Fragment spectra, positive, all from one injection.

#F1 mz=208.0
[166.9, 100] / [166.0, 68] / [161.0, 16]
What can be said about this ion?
Reads as inorganic or metal-containing ion. This scan alone may not settle the call. RT 22.1 min.

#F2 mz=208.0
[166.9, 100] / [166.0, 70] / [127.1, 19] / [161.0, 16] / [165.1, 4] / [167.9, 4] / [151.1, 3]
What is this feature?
Reads as inorganic or metal-containing ion. This scan alone may not settle the call. RT 22.1 min.

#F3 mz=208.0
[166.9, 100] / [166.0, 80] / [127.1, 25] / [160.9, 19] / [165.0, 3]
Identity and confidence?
Reads as inorganic or metal-containing ion. This scan alone may not settle the call. RT 22.1 min.

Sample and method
Species: Thalassiosira pseudonana
Acquired on: Thermo Scientific LTQ FT Ultra
Preparation in this study: Extracts reconstituted in 90:10 water:acetonitrile; reverse-phase Synergi Fusion-RP column; LTQ FT Ultra, ESI positive, m/z 100-1000.
Method: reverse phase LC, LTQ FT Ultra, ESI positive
Extract: 90:10 water:acetonitrile
Study: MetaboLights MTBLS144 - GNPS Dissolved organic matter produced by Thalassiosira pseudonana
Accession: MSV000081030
